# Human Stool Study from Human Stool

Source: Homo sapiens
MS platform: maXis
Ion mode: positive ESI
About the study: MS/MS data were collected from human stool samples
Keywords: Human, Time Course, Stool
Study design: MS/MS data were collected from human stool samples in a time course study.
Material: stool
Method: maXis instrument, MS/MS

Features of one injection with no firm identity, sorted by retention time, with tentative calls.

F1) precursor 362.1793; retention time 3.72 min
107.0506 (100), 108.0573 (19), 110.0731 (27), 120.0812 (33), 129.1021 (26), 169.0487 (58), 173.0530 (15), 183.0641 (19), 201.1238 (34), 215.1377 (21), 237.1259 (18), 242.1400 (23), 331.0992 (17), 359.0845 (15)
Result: Fragments with one fitting formula: 120.0812 C8H10N+. Possible markers: 120.0812 (phenylalanine immonium). No formula scored well. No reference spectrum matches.

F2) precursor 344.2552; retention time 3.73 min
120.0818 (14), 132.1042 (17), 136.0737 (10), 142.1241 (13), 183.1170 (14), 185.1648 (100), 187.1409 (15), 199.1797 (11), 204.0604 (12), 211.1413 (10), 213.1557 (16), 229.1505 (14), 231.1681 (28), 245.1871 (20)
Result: Tentative composition C17H34N3O4+.
Possible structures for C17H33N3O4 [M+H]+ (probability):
Val-Ile-Ile, CCC(C)C(NC(=O)C(NC(=O)C(N)C(C)C)C(C)CC)C(=O)O: 15%
Val-Ile-Leu, CCC(C)C(NC(=O)C(N)C(C)C)C(=O)NC(CC(C)C)C(=O)O: 7%
Ile-Val-Leu, CCC(C)C(N)C(=O)NC(C(=O)NC(CC(C)C)C(=O)O)C(C)C: 5%
Val-Leu-Ile, CCC(C)C(NC(=O)C(CC(C)C)NC(=O)C(N)C(C)C)C(=O)O: 4%
Leu-Val-Ile, CCC(C)C(NC(=O)C(NC(=O)C(N)CC(C)C)C(C)C)C(=O)O: 3%
something else: 66%
Annotated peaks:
245.1871 = C12H25N2O3+ (C5H9NO lost)
199.1797 = C11H23N2O+
185.1648 = C10H21N2O+
183.1170 = C14H15+
142.1241 = C8H16NO+
120.0818 = C8H10N+

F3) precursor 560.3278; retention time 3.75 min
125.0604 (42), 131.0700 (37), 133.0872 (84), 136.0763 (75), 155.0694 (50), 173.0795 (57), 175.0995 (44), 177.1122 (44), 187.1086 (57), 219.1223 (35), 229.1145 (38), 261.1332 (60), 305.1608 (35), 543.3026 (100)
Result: Tentative composition C24H50NO13+. This scan alone may not settle the call.
Annotated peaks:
543.3026 = C24H47O13+ (NH3 lost)
305.1608 = C14H25O7+
261.1332 = C12H21O6+
219.1223 = C10H19O5+
177.1122 = C8H17O4+
175.0995 = C11H13NO+•
155.0694 = C8H11O3+
133.0872 = C6H13O3+
131.0700 = C6H11O3+
125.0604 = C7H9O2+

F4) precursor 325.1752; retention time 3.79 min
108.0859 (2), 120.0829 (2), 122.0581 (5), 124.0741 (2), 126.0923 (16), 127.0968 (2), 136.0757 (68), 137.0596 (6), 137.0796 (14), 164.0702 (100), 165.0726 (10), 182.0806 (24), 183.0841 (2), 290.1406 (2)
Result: Tentative composition C16H25N2O5+. The call may need more than this one scan.
Annotated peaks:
182.0806 = C9H12NO3+
164.0702 = C9H10NO2+
137.0596 = C8H9O2+
136.0757 = C8H10NO+
126.0923 = C7H12NO+

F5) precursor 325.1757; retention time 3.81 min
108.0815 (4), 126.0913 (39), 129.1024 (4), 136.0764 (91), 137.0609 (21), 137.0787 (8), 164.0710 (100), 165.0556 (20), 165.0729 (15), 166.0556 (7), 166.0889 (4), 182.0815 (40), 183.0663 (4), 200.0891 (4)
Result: Tentative composition C16H25N2O5+. The call may need more than this one scan.
Annotated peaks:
182.0815 = C9H12NO3+
165.0556 = C9H9O3+
164.0710 = C9H10NO2+
137.0609 = C8H9O2+
136.0764 = C8H10NO+
129.1024 = C6H13N2O+
126.0913 = C7H12NO+
108.0815 = C7H10N+

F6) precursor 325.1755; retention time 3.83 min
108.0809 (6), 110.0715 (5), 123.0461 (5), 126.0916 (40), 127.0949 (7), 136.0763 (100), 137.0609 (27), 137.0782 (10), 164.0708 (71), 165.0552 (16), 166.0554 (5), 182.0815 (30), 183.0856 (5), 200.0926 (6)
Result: Tentative composition C16H25N2O5+. The call may need more than this one scan.
Annotated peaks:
200.0926 = C9H14NO4+
182.0815 = C9H12NO3+
165.0552 = C9H9O3+
164.0708 = C9H10NO2+
137.0609 = C8H9O2+
136.0763 = C8H10NO+
126.0916 = C7H12NO+
108.0809 = C7H10N+

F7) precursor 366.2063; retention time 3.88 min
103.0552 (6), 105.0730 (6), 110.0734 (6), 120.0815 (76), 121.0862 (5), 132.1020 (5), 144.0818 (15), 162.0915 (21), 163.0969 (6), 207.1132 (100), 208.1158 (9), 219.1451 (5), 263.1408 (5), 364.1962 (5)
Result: Fragments with one fitting formula: 144.0818 C10H10N+, 120.0815 C8H10N+, 103.0552 C8H7+. Possible markers: 120.0815 (phenylalanine immonium). No formula scored well. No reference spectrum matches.

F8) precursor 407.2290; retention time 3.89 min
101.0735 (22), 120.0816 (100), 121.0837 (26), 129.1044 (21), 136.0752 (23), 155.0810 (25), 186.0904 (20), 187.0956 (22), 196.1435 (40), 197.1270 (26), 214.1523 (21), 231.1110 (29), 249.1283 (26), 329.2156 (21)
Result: Tentative composition C20H31N4O5+. This scan alone may not settle the call.
Annotated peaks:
249.1283 = C18H17O+
196.1435 = C10H18N3O+
155.0810 = C7H11N2O2+
136.0752 = C8H10NO+
120.0816 = C8H10N+

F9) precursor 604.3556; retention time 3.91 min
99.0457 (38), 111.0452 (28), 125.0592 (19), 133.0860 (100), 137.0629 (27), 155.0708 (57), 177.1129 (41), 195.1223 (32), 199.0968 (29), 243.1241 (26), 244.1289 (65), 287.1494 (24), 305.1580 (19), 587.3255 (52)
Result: C26H54NO14+; most likely C26H50O14 as [M+NH4]+. No structure assigned. This scan alone may not settle the call.
Annotated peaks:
587.3255 = C26H51O14+ (NH3 lost)
305.1580 = C14H25O7+
287.1494 = C14H23O6+
243.1241 = C12H19O5+
199.0968 = C10H15O4+
195.1223 = C8H19O5+
177.1129 = C8H17O4+
155.0708 = C8H11O3+
133.0860 = C6H13O3+
125.0592 = C7H9O2+
111.0452 = C6H7O2+

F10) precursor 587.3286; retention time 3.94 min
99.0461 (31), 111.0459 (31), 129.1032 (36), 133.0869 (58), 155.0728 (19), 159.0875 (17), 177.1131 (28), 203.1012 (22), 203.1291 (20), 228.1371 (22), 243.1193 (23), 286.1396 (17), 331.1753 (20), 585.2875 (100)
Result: Fragments with one fitting formula: 133.0869 C6H13O3+, 129.1032 C6H13N2O+. Possible markers: 133.0869 (polyethylene glycol unit). No formula scored well. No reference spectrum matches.

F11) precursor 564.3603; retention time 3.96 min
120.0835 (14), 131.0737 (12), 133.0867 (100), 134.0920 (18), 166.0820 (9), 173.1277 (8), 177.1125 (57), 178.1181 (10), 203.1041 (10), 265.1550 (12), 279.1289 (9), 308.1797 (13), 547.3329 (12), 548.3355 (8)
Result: Likely dodecaethylene glycol, OCCOCCOCCOCCOCCOCCOCCOCCOCCOCCOCCOCCO (C24H50O13, [M+NH4]+). Class: Organooxygen compounds.
Possible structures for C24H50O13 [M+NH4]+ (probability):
dodecaethylene glycol, OCCOCCOCCOCCOCCOCCOCCOCCOCCOCCOCCOCCO: 82%
something else: 18%
Annotated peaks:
547.3329 = C24H51O13+ (NH3 lost)
308.1797 = C21H24O2+•
177.1125 = C8H17O4+
133.0867 = C6H13O3+

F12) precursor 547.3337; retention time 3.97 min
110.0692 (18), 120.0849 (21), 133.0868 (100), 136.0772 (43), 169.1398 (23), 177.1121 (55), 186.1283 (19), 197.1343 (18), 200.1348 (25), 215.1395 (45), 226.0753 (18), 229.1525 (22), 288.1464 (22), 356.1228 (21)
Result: Tentative composition C24H51O13+. This scan alone may not settle the call. Much of the strong signal is not assigned to this ion.

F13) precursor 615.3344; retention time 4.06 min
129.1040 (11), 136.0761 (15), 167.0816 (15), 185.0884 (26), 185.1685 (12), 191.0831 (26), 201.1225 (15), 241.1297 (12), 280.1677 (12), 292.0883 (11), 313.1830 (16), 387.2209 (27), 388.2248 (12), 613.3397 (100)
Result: C27H47N6O10+; most likely C27H46N6O10 as [M+H]+. No structure assigned. Class: Polypeptides. This scan alone may not settle the call.
Annotated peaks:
313.1830 = C9H25N6O6+
191.0831 = C10H11N2O2+
167.0816 = C8H11N2O2+
136.0761 = C8H10NO+

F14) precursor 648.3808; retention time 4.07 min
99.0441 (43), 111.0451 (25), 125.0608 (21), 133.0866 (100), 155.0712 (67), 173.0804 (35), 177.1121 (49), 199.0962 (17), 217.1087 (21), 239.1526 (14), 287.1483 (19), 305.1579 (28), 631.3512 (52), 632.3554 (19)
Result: C28H58NO15+; most likely C28H54O15 as [M+NH4]+. No structure assigned.
Annotated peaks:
631.3512 = C28H55O15+ (NH3 lost)
305.1579 = C14H25O7+
287.1483 = C14H23O6+
239.1526 = C13H21NO3+•
217.1087 = C10H17O5+
199.0962 = C10H15O4+
177.1121 = C8H17O4+
173.0804 = C8H13O4+
155.0712 = C8H11O3+
133.0866 = C6H13O3+
125.0608 = C7H9O2+
111.0451 = C6H7O2+
99.0441 = C5H7O2+

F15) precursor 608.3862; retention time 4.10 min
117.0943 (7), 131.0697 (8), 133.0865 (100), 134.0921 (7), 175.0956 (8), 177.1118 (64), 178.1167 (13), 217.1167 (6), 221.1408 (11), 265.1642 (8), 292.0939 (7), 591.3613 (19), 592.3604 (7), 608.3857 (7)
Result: [M+NH4]+ of C26H54O14; best candidate, uncertain: HO-PEG13-OH, OCCOCCOCCOCCOCCOCCOCCOCCOCCOCCOCCOCCOCCO. Class: Organooxygen compounds.
Possible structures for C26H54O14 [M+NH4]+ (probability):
HO-PEG13-OH, OCCOCCOCCOCCOCCOCCOCCOCCOCCOCCOCCOCCOCCO: 69%
something else: 31%
Annotated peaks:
608.3857 = C26H58NO14+ (precursor)
591.3613 = C26H55O14+ (NH3 lost)
265.1642 = C12H25O6+
221.1408 = C13H19NO2+•
177.1118 = C8H17O4+
175.0956 = C8H15O4+
133.0865 = C6H13O3+
131.0697 = C6H11O3+

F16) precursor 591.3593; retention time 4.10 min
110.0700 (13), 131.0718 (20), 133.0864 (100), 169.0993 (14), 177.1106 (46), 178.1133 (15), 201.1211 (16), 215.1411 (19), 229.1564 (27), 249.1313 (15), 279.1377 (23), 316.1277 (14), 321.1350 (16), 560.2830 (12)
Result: Composition C26H55O14+; not identified further. This scan alone may not settle the call.

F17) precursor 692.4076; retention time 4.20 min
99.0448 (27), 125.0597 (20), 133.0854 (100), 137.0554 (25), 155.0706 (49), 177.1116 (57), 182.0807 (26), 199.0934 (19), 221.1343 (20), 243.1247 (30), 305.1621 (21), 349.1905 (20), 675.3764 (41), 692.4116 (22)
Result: Tentative composition C30H62NO16+.
Annotated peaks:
692.4116 = C30H62NO16+ (precursor)
675.3764 = C30H59O16+ (NH3 lost)
349.1905 = C19H27NO5+•
243.1247 = C12H19O5+
221.1343 = C17H17+
182.0807 = C9H12NO3+
177.1116 = C8H17O4+
155.0706 = C8H11O3+
133.0854 = C6H13O3+
125.0597 = C7H9O2+
99.0448 = C5H7O2+

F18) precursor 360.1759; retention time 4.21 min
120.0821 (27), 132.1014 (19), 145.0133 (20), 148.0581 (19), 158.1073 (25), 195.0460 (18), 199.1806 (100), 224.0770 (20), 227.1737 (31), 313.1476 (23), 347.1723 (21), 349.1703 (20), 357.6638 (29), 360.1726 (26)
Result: Fragments with one fitting formula: 120.0821 C8H10N+. Possible markers: 120.0821 (phenylalanine immonium). No formula scored well. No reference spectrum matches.

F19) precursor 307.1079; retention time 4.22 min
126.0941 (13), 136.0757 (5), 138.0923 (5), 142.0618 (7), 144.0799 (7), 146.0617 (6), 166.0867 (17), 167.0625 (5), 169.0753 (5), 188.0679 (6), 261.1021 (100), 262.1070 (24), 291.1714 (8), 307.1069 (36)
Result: C18H15N2O3+; most likely C18H14N2O3 as [M+H]+. No structure assigned. This scan alone may not settle the call.
Annotated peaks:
307.1069 = C18H15N2O3+ (precursor)
261.1021 = C17H13N2O+ (CH2O2 lost)
169.0753 = C11H9N2+
144.0799 = C10H10N+
136.0757 = C8H10NO+

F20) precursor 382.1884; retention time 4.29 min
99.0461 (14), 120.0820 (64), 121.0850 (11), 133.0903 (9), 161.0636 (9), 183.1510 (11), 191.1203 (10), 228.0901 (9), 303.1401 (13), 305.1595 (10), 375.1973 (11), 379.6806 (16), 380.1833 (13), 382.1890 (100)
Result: Fragments with one fitting formula: 120.0820 C8H10N+. Possible markers: 120.0820 (phenylalanine immonium). No formula scored well. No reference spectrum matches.

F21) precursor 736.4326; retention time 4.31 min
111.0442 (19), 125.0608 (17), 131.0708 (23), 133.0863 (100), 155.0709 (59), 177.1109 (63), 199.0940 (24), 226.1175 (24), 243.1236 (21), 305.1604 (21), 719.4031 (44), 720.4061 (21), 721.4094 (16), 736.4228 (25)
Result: Tentative composition C32H66NO17+.
Annotated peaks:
719.4031 = C32H63O17+ (NH3 lost)
305.1604 = C14H25O7+
243.1236 = C12H19O5+
155.0709 = C8H11O3+
133.0863 = C6H13O3+
131.0708 = C6H11O3+
125.0608 = C7H9O2+
111.0442 = C6H7O2+

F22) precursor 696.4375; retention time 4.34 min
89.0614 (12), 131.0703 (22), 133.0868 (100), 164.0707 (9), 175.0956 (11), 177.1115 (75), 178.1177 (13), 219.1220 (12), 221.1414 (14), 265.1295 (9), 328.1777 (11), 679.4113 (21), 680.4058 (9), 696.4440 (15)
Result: Likely HO-PEG15-OH, OCCOCCOCCOCCOCCOCCOCCOCCOCCOCCOCCOCCOCCOCCOCCO (C30H62O16, [M+NH4]+). Class: Organooxygen compounds.
Possible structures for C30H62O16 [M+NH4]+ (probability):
HO-PEG15-OH, OCCOCCOCCOCCOCCOCCOCCOCCOCCOCCOCCOCCOCCOCCOCCO: 85%
something else: 15%
Annotated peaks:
696.4440 = C30H66NO16+ (precursor)
680.4058 = C29H62NO16+ (CH4 lost)
679.4113 = C30H63O16+ (NH3 lost)
328.1777 = C16H26NO6+
265.1295 = C11H21O7+
221.1414 = C13H19NO2+•
219.1220 = C10H19O5+
177.1115 = C8H17O4+
175.0956 = C8H15O4+
164.0707 = C9H10NO2+
133.0868 = C6H13O3+
131.0703 = C6H11O3+

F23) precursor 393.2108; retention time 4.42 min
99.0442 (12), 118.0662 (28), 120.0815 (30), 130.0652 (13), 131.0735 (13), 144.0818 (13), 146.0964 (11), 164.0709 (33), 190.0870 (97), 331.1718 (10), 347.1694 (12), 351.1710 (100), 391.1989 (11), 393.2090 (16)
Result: Precursor loses C2H6O to 347.1694. Fragments with one fitting formula: 146.0964 C10H12N+, 144.0818 C10H10N+, 130.0652 C9H8N+, 120.0815 C8H10N+, 118.0662 C8H8N+. Possible markers: 120.0815 (phenylalanine immonium). No formula scored well. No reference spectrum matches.

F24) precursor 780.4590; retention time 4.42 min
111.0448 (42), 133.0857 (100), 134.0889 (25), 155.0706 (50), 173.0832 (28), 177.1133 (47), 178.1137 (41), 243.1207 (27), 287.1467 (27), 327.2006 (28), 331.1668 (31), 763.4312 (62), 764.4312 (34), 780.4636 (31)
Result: Precursor loses NH3 to 763.4312. Fragments with one fitting formula: 111.0448 C6H7O2+. No formula scored well. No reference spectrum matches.

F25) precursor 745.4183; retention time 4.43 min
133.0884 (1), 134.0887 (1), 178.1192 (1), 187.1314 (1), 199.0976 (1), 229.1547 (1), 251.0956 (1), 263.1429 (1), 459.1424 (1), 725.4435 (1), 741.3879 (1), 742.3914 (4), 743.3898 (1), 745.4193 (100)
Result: Tentative composition C32H66NaO17+. This scan alone may not settle the call.

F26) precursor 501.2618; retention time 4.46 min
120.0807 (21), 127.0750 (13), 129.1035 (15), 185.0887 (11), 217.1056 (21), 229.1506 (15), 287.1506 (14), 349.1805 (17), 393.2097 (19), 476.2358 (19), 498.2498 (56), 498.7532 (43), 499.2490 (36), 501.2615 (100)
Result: Fragments with one fitting formula: 129.1035 C6H13N2O+, 120.0807 C8H10N+. Possible markers: 120.0807 (phenylalanine immonium). No formula scored well. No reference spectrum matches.

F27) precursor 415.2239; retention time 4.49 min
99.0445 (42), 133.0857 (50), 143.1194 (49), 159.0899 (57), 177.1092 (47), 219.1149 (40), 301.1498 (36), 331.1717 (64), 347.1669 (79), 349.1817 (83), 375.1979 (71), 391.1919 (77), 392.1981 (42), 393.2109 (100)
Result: No formula scored well. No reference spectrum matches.

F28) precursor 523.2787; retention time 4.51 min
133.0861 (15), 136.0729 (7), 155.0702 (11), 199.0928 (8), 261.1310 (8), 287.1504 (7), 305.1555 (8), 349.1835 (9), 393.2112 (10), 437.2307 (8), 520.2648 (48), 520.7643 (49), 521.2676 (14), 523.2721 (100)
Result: No formula scored well. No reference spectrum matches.

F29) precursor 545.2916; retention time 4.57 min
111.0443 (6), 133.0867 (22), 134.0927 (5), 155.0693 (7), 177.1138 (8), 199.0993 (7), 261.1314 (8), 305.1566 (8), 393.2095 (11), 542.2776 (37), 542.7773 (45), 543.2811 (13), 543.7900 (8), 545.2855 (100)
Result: Fragments with one fitting formula: 133.0867 C6H13O3+. Possible markers: 133.0867 (polyethylene glycol unit). No formula scored well. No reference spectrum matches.
